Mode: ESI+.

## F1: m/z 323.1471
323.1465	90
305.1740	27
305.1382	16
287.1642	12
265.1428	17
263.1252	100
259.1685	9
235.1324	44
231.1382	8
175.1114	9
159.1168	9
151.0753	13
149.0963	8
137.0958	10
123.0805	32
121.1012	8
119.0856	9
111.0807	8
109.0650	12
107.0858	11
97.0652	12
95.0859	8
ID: Tentative composition C15H24NaO6+. Another ion of the same compound would help confirm this. Estimated probability 0.86. Elutes at 6.3 min.
Fragment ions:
95.0859 C7H11+
97.0652 C6H9O+
107.0858 C8H11+
109.0650 C7H9O+
111.0807 C7H11O+
119.0856 C9H11+
137.0958 C9H13O+
149.0963 C10H13O+
151.0753 C9H11O2+
159.1168 C12H15+
175.1114 C12H15O+
231.1382 C15H19O2+ loss of H5NaO4
263.1252 C13H20NaO4+ loss of C2H4O2
323.1465 precursor

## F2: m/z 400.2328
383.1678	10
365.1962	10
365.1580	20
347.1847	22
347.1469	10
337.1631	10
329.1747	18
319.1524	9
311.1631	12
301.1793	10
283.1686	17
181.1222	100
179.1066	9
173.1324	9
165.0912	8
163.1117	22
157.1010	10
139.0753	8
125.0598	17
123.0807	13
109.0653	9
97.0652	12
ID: Ion C20H34NO7+, likely [M+NH4]+ of C20H30O7; structure open. This scan alone may not settle the call. Estimated probability 0.88. Elutes at 6.4 min.
Fragment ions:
97.0652 C6H9O+
109.0653 C7H9O+
125.0598 C7H9O2+
139.0753 C8H11O2+
157.1010 C12H13+
163.1117 C11H15O+
165.0912 C10H13O2+
173.1324 C13H17+
179.1066 C11H15O2+
181.1222 C11H17O2+
329.1747 C20H25O4+ loss of H9NO3
365.1962 C20H29O6+ loss of H2O + NH3

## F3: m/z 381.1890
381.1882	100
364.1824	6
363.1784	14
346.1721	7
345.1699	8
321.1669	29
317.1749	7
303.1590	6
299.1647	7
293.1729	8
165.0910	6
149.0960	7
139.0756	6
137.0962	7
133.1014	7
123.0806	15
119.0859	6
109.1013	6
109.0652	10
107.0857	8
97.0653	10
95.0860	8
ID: Precursor loses H2O to 363.1784, 2 H2O to 345.1699, CH2O2 + H2O to 317.1749. Fragments with one fitting formula: 149.0960 C10H13O+, 137.0962 C9H13O+, 133.1014 C10H13+, 119.0859 C9H11+, 109.1013 C8H13+, 109.0652 C7H9O+, 107.0857 C8H11+, 97.0653 C6H9O+, 95.0860 C7H11+. Candidate ion formulas, none certain: C18H30NaO7+, score 0.26. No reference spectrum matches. Elutes at 6.5 min.

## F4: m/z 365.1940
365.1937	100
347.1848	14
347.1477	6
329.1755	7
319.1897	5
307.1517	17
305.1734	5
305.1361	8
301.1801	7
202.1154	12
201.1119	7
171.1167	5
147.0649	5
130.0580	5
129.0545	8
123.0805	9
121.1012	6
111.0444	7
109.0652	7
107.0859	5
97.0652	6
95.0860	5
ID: Precursor loses H2O to 347.1848, CH2O2 to 319.1897, C2H4O2 to 305.1734, CH2O2 + H2O to 301.1801. Fragments with one fitting formula: 171.1167 C13H15+, 129.0545 C6H9O3+, 111.0444 C6H7O2+, 109.0652 C7H9O+, 107.0859 C8H11+, 97.0652 C6H9O+, 95.0860 C7H11+. No formula scored well. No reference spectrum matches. Elutes at 6.5 min.

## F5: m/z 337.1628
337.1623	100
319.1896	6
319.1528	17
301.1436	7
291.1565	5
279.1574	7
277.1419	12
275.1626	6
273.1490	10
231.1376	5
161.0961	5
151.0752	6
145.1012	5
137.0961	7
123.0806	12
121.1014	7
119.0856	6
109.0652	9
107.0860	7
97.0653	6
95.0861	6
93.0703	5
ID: Precursor loses H2O to 319.1528, 2 H2O to 301.1436, C2H4O2 to 277.1419. Fragments with one fitting formula: 161.0961 C11H13O+, 145.1012 C11H13+, 137.0961 C9H13O+, 119.0856 C9H11+, 109.0652 C7H9O+, 107.0860 C8H11+, 97.0653 C6H9O+, 95.0861 C7H11+, 93.0703 C7H9+. No formula scored well. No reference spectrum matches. Elutes at 6.5 min.

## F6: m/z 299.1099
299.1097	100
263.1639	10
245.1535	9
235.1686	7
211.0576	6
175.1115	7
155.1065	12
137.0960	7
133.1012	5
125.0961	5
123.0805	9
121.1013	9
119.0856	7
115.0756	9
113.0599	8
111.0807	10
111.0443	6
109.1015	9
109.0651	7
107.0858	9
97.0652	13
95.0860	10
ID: Likely Triethyl citrate, CCOC(=O)CC(O)(CC(=O)OCC)C(=O)OCC (C12H20O7, [M+Na]+). Likely class: Carboxylic acids and derivatives. Another ion of the same compound would help confirm this. Estimated probability 0.88. Elutes at 6.7 min.
Fragment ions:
95.0860 C7H11+
97.0652 C6H9O+
107.0858 C8H11+
109.0651 C7H9O+
109.1015 C8H13+
111.0443 C6H7O2+
111.0807 C7H11O+
113.0599 C6H9O2+
115.0756 C6H11O2+
119.0856 C9H11+
125.0961 C8H13O+
133.1012 C10H13+
137.0960 C9H13O+
155.1065 C9H15O2+
211.0576 C8H12NaO5+ loss of C4H8O2
299.1097 precursor

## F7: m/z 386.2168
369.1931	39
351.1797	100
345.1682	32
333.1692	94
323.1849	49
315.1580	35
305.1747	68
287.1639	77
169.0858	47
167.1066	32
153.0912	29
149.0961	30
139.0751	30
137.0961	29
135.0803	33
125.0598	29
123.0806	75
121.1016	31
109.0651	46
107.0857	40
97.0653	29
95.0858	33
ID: Tentative composition C19H32NO7+. Estimated probability 0.88. Elutes at 6.7 min.
Fragment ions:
95.0858 C7H11+
97.0653 C6H9O+
107.0857 C8H11+
109.0651 C7H9O+
125.0598 C7H9O2+
135.0803 C9H11O+
137.0961 C9H13O+
139.0751 C8H11O2+
149.0961 C10H13O+
153.0912 C9H13O2+
167.1066 C10H15O2+
169.0858 C9H13O3+
287.1639 C18H23O3+ loss of CH9NO4
305.1747 C18H25O4+ loss of CH7NO3

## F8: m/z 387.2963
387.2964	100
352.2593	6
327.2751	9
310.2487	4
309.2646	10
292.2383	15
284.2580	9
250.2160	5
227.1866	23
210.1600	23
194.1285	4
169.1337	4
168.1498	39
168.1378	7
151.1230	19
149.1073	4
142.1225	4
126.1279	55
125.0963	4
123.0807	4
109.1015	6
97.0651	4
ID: Precursor loses H2O + NH3 to 352.2593, C2H4O2 to 327.2751. Candidate ion formulas, none certain: C19H39N4O4+, score 0.88. If right, neutral C19H38N4O4, [M+H]+. If C19H39N4O4+: fragment formulas: 352.2593 C19H34N3O3+, 327.2751 C17H35N4O2+, 310.2487 C17H32N3O2+, 309.2646 C17H33N4O+, 292.2383 C17H30N3O+, 227.1866 C11H23N4O+, 210.1600 C11H20N3O+, 194.1285 C10H16N3O+, 169.1337 C9H17N2O+, 168.1498 C9H18N3+, 168.1378 C10H18NO+, 151.1230 C9H15N2+, 149.1073 C9H13N2+, 142.1225 C8H16NO+, 126.1279 C8H16N+, 125.0963 C8H13O+, 109.1015 C8H13+, 97.0651 C6H9O+. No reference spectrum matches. Elutes at 6.7 min.

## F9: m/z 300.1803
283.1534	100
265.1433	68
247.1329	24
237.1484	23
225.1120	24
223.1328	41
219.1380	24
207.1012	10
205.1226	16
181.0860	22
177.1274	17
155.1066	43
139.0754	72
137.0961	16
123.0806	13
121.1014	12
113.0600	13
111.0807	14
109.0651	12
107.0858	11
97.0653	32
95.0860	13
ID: Ion C15H26NO5+, likely [M+NH4]+ of C15H22O5; structure open. Estimated probability 0.95. Elutes at 6.7 min.
Fragment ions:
95.0860 C7H11+
97.0653 C6H9O+
107.0858 C8H11+
109.0651 C7H9O+
111.0807 C7H11O+
113.0600 C6H9O2+
137.0961 C9H13O+
139.0754 C8H11O2+
155.1066 C9H15O2+
177.1274 C12H17O+
181.0860 C10H13O3+
205.1226 C13H17O2+ loss of C2H9NO3
207.1012 C12H15O3+ loss of C3H11NO2
219.1380 C14H19O2+ loss of CH7NO3
223.1328 C13H19O3+ loss of C2H7NO2
225.1120 C12H17O4+ loss of C3H9NO
237.1484 C14H21O3+ loss of CH5NO2
247.1329 C15H19O3+ loss of 2 H2O + NH3
265.1433 C15H21O4+ loss of H2O + NH3

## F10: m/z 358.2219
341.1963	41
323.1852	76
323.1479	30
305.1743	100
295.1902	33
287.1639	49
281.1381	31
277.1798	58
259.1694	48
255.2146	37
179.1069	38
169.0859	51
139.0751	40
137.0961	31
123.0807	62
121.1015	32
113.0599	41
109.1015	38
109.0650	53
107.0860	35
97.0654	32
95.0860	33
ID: Ion C18H32NO6+, likely [M+NH4]+ of C18H28O6; structure open. Estimated probability 0.96. Elutes at 6.8 min.
Fragment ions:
95.0860 C7H11+
97.0654 C6H9O+
107.0860 C8H11+
109.0650 C7H9O+
109.1015 C8H13+
113.0599 C6H9O2+
137.0961 C9H13O+
139.0751 C8H11O2+
169.0859 C9H13O3+
179.1069 C11H15O2+
259.1694 C17H23O2+ loss of CH9NO4
277.1798 C17H25O3+ loss of CH7NO3
281.1381 C15H21O5+ loss of C3H11NO
287.1639 C18H23O3+ loss of H9NO3
295.1902 C17H27O4+ loss of CH5NO2
323.1852 C18H27O5+ loss of H2O + NH3
341.1963 C18H29O6+ loss of NH3

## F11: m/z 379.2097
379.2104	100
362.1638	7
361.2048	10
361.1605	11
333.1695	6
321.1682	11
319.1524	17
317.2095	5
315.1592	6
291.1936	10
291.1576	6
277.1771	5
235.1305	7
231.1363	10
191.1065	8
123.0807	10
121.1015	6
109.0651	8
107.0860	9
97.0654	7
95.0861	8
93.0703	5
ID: Precursor loses C2H6O to 333.1695. Fragments with one fitting formula: 109.0651 C7H9O+, 107.0860 C8H11+, 97.0654 C6H9O+, 95.0861 C7H11+, 93.0703 C7H9+. No formula scored well. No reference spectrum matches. Elutes at 6.8 min.

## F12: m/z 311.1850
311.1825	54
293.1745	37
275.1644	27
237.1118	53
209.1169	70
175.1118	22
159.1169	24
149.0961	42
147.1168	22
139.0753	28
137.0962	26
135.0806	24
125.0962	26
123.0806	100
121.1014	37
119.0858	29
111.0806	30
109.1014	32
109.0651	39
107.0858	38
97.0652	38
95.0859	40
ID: Precursor loses H2O to 293.1745, 2 H2O to 275.1644. Fragments with one fitting formula: 159.1169 C12H15+, 149.0961 C10H13O+, 147.1168 C11H15+, 137.0962 C9H13O+, 135.0806 C9H11O+, 125.0962 C8H13O+, 119.0858 C9H11+, 111.0806 C7H11O+, 109.1014 C8H13+, 109.0651 C7H9O+, 107.0858 C8H11+, 97.0652 C6H9O+, 95.0859 C7H11+. No formula scored well. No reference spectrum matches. Elutes at 6.8 min.

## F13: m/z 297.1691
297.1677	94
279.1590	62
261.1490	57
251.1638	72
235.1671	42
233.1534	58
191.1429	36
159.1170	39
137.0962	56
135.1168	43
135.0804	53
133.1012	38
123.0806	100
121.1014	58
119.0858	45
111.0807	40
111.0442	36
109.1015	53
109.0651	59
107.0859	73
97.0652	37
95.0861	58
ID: Precursor loses H2O to 279.1590, 2 H2O to 261.1490, CH2O2 to 251.1638, CH2O2 + H2O to 233.1534. Fragments with one fitting formula: 159.1170 C12H15+, 137.0962 C9H13O+, 135.1168 C10H15+, 135.0804 C9H11O+, 133.1012 C10H13+, 119.0858 C9H11+, 111.0807 C7H11O+, 111.0442 C6H7O2+, 109.1015 C8H13+, 109.0651 C7H9O+, 107.0859 C8H11+, 97.0652 C6H9O+, 95.0861 C7H11+. No formula scored well. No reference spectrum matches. Elutes at 6.9 min.

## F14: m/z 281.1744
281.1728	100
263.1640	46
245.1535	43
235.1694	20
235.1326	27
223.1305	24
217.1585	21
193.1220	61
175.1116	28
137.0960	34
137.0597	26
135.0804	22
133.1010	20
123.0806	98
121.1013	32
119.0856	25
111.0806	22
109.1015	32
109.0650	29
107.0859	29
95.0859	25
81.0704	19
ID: Precursor loses H2O to 263.1640, 2 H2O to 245.1535, C2H6O to 235.1326, CH2O2 + H2O to 217.1585. Fragments with one fitting formula: 137.0960 C9H13O+, 135.0804 C9H11O+, 133.1010 C10H13+, 119.0856 C9H11+, 111.0806 C7H11O+, 109.1015 C8H13+, 109.0650 C7H9O+, 107.0859 C8H11+, 95.0859 C7H11+, 81.0704 C6H9+. No formula scored well. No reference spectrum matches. Elutes at 7.1 min.

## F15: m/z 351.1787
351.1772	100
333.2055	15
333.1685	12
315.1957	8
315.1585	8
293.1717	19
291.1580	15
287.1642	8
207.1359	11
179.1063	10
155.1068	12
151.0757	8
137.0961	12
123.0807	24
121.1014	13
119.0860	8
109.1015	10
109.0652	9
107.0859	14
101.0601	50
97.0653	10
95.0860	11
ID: Precursor loses H2O to 333.1685, 2 H2O to 315.1585, C2H4O2 to 291.1580, CH2O2 + H2O to 287.1642. Fragments with one fitting formula: 155.1068 C9H15O2+, 137.0961 C9H13O+, 119.0860 C9H11+, 109.1015 C8H13+, 109.0652 C7H9O+, 107.0859 C8H11+, 101.0601 C5H9O2+, 97.0653 C6H9O+, 95.0860 C7H11+. No formula scored well. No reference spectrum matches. Elutes at 7.3 min.

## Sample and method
Source given for the study: environmental samples
Instrument: Q Exactive
Preparation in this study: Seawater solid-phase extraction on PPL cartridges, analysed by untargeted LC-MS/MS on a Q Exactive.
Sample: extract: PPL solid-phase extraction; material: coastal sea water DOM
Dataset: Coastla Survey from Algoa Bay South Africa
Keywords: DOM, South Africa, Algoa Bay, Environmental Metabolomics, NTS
